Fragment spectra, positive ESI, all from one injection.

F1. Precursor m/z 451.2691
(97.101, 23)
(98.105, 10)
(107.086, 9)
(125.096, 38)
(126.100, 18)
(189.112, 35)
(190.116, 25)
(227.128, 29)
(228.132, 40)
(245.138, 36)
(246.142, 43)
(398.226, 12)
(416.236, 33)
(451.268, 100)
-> Fragments with one fitting formula: 125.096 C8H13O+, 107.086 C8H11+, 97.101 C7H13+. Formula: undetermined. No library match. Retention 4.3 min.

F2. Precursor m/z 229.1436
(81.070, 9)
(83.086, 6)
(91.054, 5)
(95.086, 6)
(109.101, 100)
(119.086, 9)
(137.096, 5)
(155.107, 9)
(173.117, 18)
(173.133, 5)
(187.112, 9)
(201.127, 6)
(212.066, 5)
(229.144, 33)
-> Ion C12H21O4+, likely [M+H]+ of C12H20O4; structure open. Retention 4.3 min.
Annotated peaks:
- 81.070 C6H9+
- 83.086 C6H11+
- 91.054 C7H7+
- 95.086 C7H11+
- 109.101 C8H13+
- 119.086 C9H11+
- 137.096 C9H13O+
- 155.107 C9H15O2+
- 173.117 C9H17O3+
- 229.144 C12H21O4+ (precursor)

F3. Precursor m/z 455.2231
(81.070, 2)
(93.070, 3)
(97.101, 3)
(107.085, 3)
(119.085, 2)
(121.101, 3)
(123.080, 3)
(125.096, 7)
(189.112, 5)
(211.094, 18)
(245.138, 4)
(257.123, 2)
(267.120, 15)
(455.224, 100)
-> Fragments with one fitting formula: 125.096 C8H13O+, 123.080 C8H11O+, 121.101 C9H13+, 119.085 C9H11+, 107.085 C8H11+, 97.101 C7H13+, 93.070 C7H9+, 81.070 C6H9+. Formula: undetermined. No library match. Retention 4.3 min.

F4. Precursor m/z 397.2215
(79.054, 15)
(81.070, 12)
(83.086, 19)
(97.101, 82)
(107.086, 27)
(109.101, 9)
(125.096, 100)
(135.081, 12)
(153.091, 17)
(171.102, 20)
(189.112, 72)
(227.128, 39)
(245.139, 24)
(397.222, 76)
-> Best ion formula, uncertain: C21H33O7+. Another ion of the same compound would help confirm this. Retention 4.3 min.
Annotated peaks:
- 79.054 C6H7+
- 81.070 C6H9+
- 83.086 C6H11+
- 97.101 C7H13+
- 107.086 C8H11+
- 109.101 C8H13+
- 125.096 C8H13O+
- 135.081 C9H11O+
- 153.091 C9H13O2+
- 171.102 C9H15O3+
- 189.112 C9H17O4+
- 227.128 C12H19O4+
- 245.139 C12H21O5+
- 397.222 C21H33O7+ (precursor)

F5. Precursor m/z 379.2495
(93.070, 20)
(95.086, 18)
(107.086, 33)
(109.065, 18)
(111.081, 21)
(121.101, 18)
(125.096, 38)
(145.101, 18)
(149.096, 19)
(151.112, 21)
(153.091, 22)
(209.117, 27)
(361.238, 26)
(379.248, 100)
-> Ion C22H35O5+, likely [M+H]+ of C22H34O5; structure open. Retention 4.4 min.
Annotated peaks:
- 93.070 C7H9+
- 95.086 C7H11+
- 107.086 C8H11+
- 109.065 C7H9O+
- 111.081 C7H11O+
- 121.101 C9H13+
- 125.096 C8H13O+
- 145.101 C11H13+
- 149.096 C10H13O+
- 151.112 C10H15O+
- 153.091 C9H13O2+
- 209.117 C12H17O3+
- 361.238 C22H33O4+
- 379.248 C22H35O5+ (precursor)

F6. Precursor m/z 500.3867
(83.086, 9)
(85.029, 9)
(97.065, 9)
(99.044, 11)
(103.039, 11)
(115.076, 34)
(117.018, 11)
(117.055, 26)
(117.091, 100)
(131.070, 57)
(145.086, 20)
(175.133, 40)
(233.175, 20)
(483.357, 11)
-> Fragments with one fitting formula: 145.086 C7H13O3+, 131.070 C6H11O3+, 117.091 C6H13O2+, 117.055 C5H9O3+, 117.018 C4H5O4+, 115.076 C6H11O2+, 103.039 C4H7O3+, 99.044 C5H7O2+, 97.065 C6H9O+, 85.029 C4H5O2+, 83.086 C6H11+. Formula candidates: C28H55NO4P+ 0.16. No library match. Retention 4.4 min.

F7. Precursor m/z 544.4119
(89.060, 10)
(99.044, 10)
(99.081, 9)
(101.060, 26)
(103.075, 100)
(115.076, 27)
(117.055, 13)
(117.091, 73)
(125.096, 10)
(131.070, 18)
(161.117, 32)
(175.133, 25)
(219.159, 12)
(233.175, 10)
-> Fragments with one fitting formula: 161.117 C8H17O3+, 131.070 C6H11O3+, 125.096 C8H13O+, 117.091 C6H13O2+, 117.055 C5H9O3+, 115.076 C6H11O2+, 103.075 C5H11O2+, 101.060 C5H9O2+, 99.081 C6H11O+, 99.044 C5H7O2+, 89.060 C4H9O2+. Formula candidates: C32H54N3O4+ 0.40. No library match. Retention 4.4 min.

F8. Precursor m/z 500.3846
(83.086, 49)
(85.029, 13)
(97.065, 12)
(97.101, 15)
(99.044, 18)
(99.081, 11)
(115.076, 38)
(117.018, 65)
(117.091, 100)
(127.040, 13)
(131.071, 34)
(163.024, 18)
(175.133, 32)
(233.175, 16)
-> Fragments with one fitting formula: 131.071 C6H11O3+, 127.040 C6H7O3+, 117.091 C6H13O2+, 117.018 C4H5O4+, 115.076 C6H11O2+, 99.081 C6H11O+, 99.044 C5H7O2+, 97.101 C7H13+, 97.065 C6H9O+, 85.029 C4H5O2+, 83.086 C6H11+. Formula: undetermined. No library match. Retention 4.4 min.

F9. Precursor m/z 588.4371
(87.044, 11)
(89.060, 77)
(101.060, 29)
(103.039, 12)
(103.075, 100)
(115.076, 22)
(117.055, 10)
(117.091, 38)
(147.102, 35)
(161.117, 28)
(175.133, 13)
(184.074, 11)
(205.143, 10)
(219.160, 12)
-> Fragments with one fitting formula: 161.117 C8H17O3+, 147.102 C7H15O3+, 117.091 C6H13O2+, 117.055 C5H9O3+, 115.076 C6H11O2+, 103.075 C5H11O2+, 103.039 C4H7O3+, 101.060 C5H9O2+, 89.060 C4H9O2+, 87.044 C4H7O2+. Often a marker: 89.060 (polyethylene glycol unit); isomers are possible. Formula candidates: C34H58N3O5+ 0.08. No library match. Retention 4.4 min.

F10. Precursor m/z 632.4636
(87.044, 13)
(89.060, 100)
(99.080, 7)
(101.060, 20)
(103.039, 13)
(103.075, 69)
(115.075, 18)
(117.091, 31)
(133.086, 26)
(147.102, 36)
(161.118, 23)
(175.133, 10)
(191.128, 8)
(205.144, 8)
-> Fragments with one fitting formula: 161.118 C8H17O3+, 147.102 C7H15O3+, 117.091 C6H13O2+, 115.075 C6H11O2+, 103.075 C5H11O2+, 103.039 C4H7O3+, 101.060 C5H9O2+, 99.080 C6H11O+, 89.060 C4H9O2+, 87.044 C4H7O2+. Often a marker: 89.060 (polyethylene glycol unit); isomers are possible. Formula: undetermined. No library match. Retention 4.4 min.

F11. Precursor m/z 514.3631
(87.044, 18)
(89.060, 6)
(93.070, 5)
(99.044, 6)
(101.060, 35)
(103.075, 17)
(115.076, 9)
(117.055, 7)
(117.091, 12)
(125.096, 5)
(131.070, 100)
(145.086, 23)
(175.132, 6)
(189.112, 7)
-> Fragments with one fitting formula: 145.086 C7H13O3+, 131.070 C6H11O3+, 117.091 C6H13O2+, 117.055 C5H9O3+, 115.076 C6H11O2+, 103.075 C5H11O2+, 101.060 C5H9O2+, 99.044 C5H7O2+, 89.060 C4H9O2+, 87.044 C4H7O2+. Formula: undetermined. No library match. Retention 4.5 min.

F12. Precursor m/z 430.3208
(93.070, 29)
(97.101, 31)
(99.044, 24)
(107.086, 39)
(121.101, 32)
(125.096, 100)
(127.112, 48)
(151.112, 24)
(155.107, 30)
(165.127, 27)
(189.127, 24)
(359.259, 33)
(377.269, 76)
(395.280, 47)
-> Fragments with one fitting formula: 165.127 C11H17O+, 155.107 C9H15O2+, 151.112 C10H15O+, 127.112 C8H15O+, 125.096 C8H13O+, 121.101 C9H13+, 107.086 C8H11+, 99.044 C5H7O2+, 97.101 C7H13+, 93.070 C7H9+. Formula: undetermined. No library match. Retention 4.5 min.

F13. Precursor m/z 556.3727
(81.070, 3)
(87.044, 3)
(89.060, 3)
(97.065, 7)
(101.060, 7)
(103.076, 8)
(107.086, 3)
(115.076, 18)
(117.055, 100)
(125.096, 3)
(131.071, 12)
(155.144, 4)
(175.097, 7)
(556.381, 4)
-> Ion C26H54NO11+, likely [M+NH4]+ of C26H50O11; structure open. Retention 4.5 min.
Annotated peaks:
- 97.065 C6H9O+
- 101.060 C5H9O2+
- 103.076 C5H11O2+
- 115.076 C6H11O2+
- 117.055 C5H9O3+
- 131.071 C6H11O3+
- 175.097 C8H15O4+

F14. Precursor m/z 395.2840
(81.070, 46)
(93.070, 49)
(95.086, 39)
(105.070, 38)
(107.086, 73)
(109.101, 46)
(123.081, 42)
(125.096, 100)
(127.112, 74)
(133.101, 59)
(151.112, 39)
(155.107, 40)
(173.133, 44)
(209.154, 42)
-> Fragments with one fitting formula: 173.133 C13H17+, 155.107 C9H15O2+, 151.112 C10H15O+, 127.112 C8H15O+, 125.096 C8H13O+, 123.081 C8H11O+, 109.101 C8H13+, 107.086 C8H11+, 105.070 C8H9+, 95.086 C7H11+, 93.070 C7H9+, 81.070 C6H9+. Formula candidates: C20H43O5S+ 0.24. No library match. Retention 4.6 min.

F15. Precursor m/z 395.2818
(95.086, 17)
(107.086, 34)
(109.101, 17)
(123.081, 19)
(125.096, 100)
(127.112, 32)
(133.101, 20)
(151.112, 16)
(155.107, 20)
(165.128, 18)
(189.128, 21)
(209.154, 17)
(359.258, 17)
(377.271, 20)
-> Neutral losses: H2O to 377.271. Fragments with one fitting formula: 165.128 C11H17O+, 155.107 C9H15O2+, 151.112 C10H15O+, 127.112 C8H15O+, 125.096 C8H13O+, 123.081 C8H11O+, 109.101 C8H13+, 107.086 C8H11+, 95.086 C7H11+. Formula candidates: C24H35N4O+ 0.13. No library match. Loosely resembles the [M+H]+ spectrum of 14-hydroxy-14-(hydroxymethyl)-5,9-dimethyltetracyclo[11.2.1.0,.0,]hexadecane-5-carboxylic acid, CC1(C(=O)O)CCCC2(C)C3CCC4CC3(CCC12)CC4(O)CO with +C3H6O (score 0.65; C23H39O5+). Retention 4.6 min.

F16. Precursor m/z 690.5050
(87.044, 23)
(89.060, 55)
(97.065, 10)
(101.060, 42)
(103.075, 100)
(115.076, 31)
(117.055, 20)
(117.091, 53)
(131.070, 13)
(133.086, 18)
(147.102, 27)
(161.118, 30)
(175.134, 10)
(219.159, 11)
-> Ion C33H72NO13+, likely [M+NH4]+ of C33H68O13; structure open. Retention 4.6 min.
Annotated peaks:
- 87.044 C4H7O2+
- 89.060 C4H9O2+
- 97.065 C6H9O+
- 101.060 C5H9O2+
- 103.075 C5H11O2+
- 115.076 C6H11O2+
- 117.055 C5H9O3+
- 117.091 C6H13O2+
- 131.070 C6H11O3+
- 147.102 C7H15O3+
- 161.118 C8H17O3+
- 175.134 C9H19O3+
- 219.159 C11H23O4+

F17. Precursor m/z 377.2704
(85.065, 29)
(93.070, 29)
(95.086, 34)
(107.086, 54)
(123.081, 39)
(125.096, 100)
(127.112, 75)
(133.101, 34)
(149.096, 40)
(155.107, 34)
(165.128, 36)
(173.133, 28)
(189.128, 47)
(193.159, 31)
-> Formula candidates: C23H37O4+ 0.88. Assuming C23H37O4+: fragments: 193.159 C13H21O+, 189.128 C13H17O+, 173.133 C13H17+, 165.128 C11H17O+, 155.107 C9H15O2+, 149.096 C10H13O+, 127.112 C8H15O+, 125.096 C8H13O+, 123.081 C8H11O+, 107.086 C8H11+, 95.086 C7H11+, 93.070 C7H9+, 85.065 C5H9O+. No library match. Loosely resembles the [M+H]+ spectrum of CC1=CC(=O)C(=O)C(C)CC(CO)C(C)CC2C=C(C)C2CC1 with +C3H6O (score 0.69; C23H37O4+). Retention 4.6 min.

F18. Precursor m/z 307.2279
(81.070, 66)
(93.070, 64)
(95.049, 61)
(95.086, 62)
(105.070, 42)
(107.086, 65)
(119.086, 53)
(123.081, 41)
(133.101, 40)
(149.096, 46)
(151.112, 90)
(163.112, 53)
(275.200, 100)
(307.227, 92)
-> The ion is C19H31O3+. Retention 4.6 min.
Annotated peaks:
- 81.070 C6H9+
- 93.070 C7H9+
- 95.049 C6H7O+
- 95.086 C7H11+
- 105.070 C8H9+
- 107.086 C8H11+
- 119.086 C9H11+
- 123.081 C8H11O+
- 149.096 C10H13O+
- 151.112 C10H15O+
- 163.112 C11H15O+
- 307.227 C19H31O3+ (precursor)

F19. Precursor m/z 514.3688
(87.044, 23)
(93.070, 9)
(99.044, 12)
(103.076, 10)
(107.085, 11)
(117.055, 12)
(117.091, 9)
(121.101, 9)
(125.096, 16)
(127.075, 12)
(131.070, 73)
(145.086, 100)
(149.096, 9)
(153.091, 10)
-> Fragments with one fitting formula: 149.096 C10H13O+, 145.086 C7H13O3+, 131.070 C6H11O3+, 127.075 C7H11O2+, 125.096 C8H13O+, 121.101 C9H13+, 117.091 C6H13O2+, 117.055 C5H9O3+, 107.085 C8H11+, 103.076 C5H11O2+, 99.044 C5H7O2+, 93.070 C7H9+, 87.044 C4H7O2+. Formula candidates: C27H52N3O4S+ 0.10. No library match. Retention 4.6 min.

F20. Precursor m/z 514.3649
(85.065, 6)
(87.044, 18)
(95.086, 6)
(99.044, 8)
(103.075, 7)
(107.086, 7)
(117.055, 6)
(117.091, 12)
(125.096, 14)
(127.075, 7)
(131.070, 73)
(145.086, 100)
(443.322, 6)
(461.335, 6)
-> Fragments with one fitting formula: 145.086 C7H13O3+, 131.070 C6H11O3+, 127.075 C7H11O2+, 125.096 C8H13O+, 117.091 C6H13O2+, 117.055 C5H9O3+, 107.086 C8H11+, 103.075 C5H11O2+, 99.044 C5H7O2+, 95.086 C7H11+, 87.044 C4H7O2+, 85.065 C5H9O+. Formula: undetermined. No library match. Retention 4.6 min.

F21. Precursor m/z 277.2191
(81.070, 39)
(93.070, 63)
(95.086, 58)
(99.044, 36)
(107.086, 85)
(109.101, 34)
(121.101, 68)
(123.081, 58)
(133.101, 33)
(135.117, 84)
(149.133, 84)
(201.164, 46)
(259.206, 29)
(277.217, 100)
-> Best ion formula, uncertain: C18H29O2+. Retention 4.7 min.
Annotated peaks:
- 81.070 C6H9+
- 93.070 C7H9+
- 95.086 C7H11+
- 99.044 C5H7O2+
- 107.086 C8H11+
- 109.101 C8H13+
- 121.101 C9H13+
- 123.081 C8H11O+
- 135.117 C10H15+
- 149.133 C11H17+
- 201.164 C15H21+
- 259.206 C18H27O+
- 277.217 C18H29O2+ (precursor)

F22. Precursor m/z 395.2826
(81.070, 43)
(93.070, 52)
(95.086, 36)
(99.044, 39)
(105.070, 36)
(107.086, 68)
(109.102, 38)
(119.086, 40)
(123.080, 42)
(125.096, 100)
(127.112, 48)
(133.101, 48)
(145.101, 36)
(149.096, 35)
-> Fragments with one fitting formula: 149.096 C10H13O+, 145.101 C11H13+, 127.112 C8H15O+, 125.096 C8H13O+, 123.080 C8H11O+, 119.086 C9H11+, 109.102 C8H13+, 107.086 C8H11+, 105.070 C8H9+, 99.044 C5H7O2+, 95.086 C7H11+, 93.070 C7H9+, 81.070 C6H9+. Formula candidates: C20H43O5S+ 0.13. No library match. Retention 4.7 min.

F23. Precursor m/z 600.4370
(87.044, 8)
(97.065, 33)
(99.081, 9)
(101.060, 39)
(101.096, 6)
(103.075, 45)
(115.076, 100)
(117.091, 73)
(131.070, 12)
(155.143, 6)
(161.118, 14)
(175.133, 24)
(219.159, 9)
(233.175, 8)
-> Fragments with one fitting formula: 161.118 C8H17O3+, 155.143 C10H19O+, 131.070 C6H11O3+, 117.091 C6H13O2+, 115.076 C6H11O2+, 103.075 C5H11O2+, 101.096 C6H13O+, 101.060 C5H9O2+, 99.081 C6H11O+, 97.065 C6H9O+, 87.044 C4H7O2+. Formula: undetermined. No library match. Retention 4.7 min.

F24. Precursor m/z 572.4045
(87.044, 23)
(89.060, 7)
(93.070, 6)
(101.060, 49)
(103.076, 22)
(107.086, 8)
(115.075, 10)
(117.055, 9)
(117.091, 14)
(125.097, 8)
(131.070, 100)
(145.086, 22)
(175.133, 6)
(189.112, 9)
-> Fragments with one fitting formula: 145.086 C7H13O3+, 131.070 C6H11O3+, 125.097 C8H13O+, 117.091 C6H13O2+, 117.055 C5H9O3+, 115.075 C6H11O2+, 107.086 C8H11+, 103.076 C5H11O2+, 101.060 C5H9O2+, 93.070 C7H9+, 89.060 C4H9O2+, 87.044 C4H7O2+. Formula: undetermined. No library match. Retention 4.8 min.

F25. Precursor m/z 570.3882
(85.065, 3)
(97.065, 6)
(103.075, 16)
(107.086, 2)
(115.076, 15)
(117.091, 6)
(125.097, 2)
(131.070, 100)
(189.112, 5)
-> Fragments with one fitting formula: 131.070 C6H11O3+, 117.091 C6H13O2+, 115.076 C6H11O2+, 103.075 C5H11O2+, 97.065 C6H9O+. Formula: undetermined. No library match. Retention 4.8 min.

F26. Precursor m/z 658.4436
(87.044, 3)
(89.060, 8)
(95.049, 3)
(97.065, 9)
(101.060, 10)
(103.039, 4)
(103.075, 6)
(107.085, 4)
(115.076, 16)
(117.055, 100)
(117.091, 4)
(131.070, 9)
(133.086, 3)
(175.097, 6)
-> Fragments with one fitting formula: 131.070 C6H11O3+, 117.055 C5H9O3+, 115.076 C6H11O2+, 103.075 C5H11O2+, 101.060 C5H9O2+, 97.065 C6H9O+, 89.060 C4H9O2+. Formula candidates: C37H60N3O7+ 0.33; C35H65NO8P+ 0.17. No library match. Retention 4.8 min.

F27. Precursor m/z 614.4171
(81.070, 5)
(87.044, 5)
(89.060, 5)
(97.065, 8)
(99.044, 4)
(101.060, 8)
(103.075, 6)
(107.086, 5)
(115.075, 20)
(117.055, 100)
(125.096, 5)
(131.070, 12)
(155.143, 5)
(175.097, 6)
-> Fragments with one fitting formula: 131.070 C6H11O3+, 125.096 C8H13O+, 117.055 C5H9O3+, 115.075 C6H11O2+, 103.075 C5H11O2+, 101.060 C5H9O2+, 97.065 C6H9O+, 89.060 C4H9O2+. Formula candidates: C35H56N3O6+ 0.36. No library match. Retention 4.9 min.

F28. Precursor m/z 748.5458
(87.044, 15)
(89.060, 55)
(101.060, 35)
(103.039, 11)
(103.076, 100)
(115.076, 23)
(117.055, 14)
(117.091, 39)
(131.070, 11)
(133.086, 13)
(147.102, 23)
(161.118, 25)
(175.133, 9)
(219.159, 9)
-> Ion C36H78NO14+, likely [M+NH4]+ of C36H74O14; structure open. Retention 4.9 min.
Annotated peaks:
- 87.044 C4H7O2+
- 89.060 C4H9O2+
- 101.060 C5H9O2+
- 103.039 C4H7O3+
- 103.076 C5H11O2+
- 115.076 C6H11O2+
- 117.055 C5H9O3+
- 117.091 C6H13O2+
- 131.070 C6H11O3+
- 147.102 C7H15O3+
- 161.118 C8H17O3+
- 175.133 C9H19O3+
- 219.159 C11H23O4+

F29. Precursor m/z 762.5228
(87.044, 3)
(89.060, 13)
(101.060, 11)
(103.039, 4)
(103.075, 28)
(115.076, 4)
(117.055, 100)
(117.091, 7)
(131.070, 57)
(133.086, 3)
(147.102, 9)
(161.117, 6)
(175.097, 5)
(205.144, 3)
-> Ion C36H76NO15+, likely [M+NH4]+ of C36H72O15; structure open. Likely class: Carboxylic acids and derivatives. Retention 4.9 min.
Annotated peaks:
- 89.060 C4H9O2+
- 101.060 C5H9O2+
- 103.075 C5H11O2+
- 117.055 C5H9O3+
- 117.091 C6H13O2+
- 131.070 C6H11O3+
- 147.102 C7H15O3+
- 161.117 C8H17O3+
- 175.097 C8H15O4+

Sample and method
Species named by the depositors: Homo sapiens
Mass spectrometer: Q Exactive
Sample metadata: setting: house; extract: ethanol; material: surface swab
Title: Homechem LCMS data
